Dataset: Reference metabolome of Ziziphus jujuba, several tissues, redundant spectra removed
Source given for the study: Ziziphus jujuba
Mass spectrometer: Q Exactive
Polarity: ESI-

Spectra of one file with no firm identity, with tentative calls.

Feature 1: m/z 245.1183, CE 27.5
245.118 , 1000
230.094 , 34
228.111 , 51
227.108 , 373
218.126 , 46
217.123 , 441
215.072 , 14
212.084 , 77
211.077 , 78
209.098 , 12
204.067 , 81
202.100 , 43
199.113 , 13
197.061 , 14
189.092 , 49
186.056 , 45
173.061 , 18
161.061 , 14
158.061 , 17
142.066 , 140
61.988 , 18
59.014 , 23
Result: Likely formula C15H18O3 ([M-H]-, ion C15H17O3-). (p = 0.83).
Annotated peaks: m/z 59.014 C2H3O2-; m/z 173.061 C11H9O2-; m/z 189.092 C12H13O2-; m/z 211.077 C14H11O2-; m/z 212.084 C14H12O2-•; m/z 217.123 C14H17O2-; m/z 227.108 C15H15O2-; m/z 245.118 precursor
Structure candidates for C15H18O3 [M-H]-, most likely first: Lacinilene C, Cc1cc2c(cc1O)C(C)(O)C(=O)C=C2C(C)C: 38%; Eut-guaiane sesquiterpene, CC1=CCCC2CC3=C(CO)C(=O)OC3=CC12C: 7%; Divaricatine A, Cc1c2c(cc3c1C(=O)C(O)OC3)CC(C)(C)C2: 4%; other: 51%

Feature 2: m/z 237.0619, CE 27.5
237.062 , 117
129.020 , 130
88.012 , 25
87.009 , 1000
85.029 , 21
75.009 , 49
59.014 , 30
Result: Tentatively O=C(O)C(=O)CC(O)C(O)C(O)C(O)CO (C8H14O8, [M-H]-). (p = 0.52).
Annotated peaks: m/z 75.009 C2H3O3-; m/z 87.009 C3H3O3-; m/z 129.020 C5H5O4-; m/z 237.062 precursor
Structure candidates for C8H14O8 [M-H]-, most likely first: O=C(O)C(=O)CC(O)C(O)C(O)C(O)CO: 52%; 3-Deoxy-manno-oct-2-ulosonic acid, O=C(O)C1(O)CC(O)C(O)C(C(O)CO)O1: 26%; other: 22%

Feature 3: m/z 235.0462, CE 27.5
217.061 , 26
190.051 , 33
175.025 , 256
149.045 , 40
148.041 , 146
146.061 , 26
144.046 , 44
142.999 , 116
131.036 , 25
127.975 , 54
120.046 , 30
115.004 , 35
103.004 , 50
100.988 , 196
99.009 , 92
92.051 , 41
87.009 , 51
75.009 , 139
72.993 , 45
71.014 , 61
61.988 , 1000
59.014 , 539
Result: Tentative composition C8H11O8-. This spectrum alone may not be enough to confirm it. (p = 0.69).
Annotated peaks: m/z 59.014 C2H3O2-; m/z 71.014 C3H3O2-; m/z 72.993 C2HO3-; m/z 75.009 C2H3O3-; m/z 87.009 C3H3O3-; m/z 99.009 C4H3O3-; m/z 100.988 C3HO4-; m/z 103.004 C3H3O4-; m/z 142.999 C5H3O5-; m/z 175.025 C6H7O6-
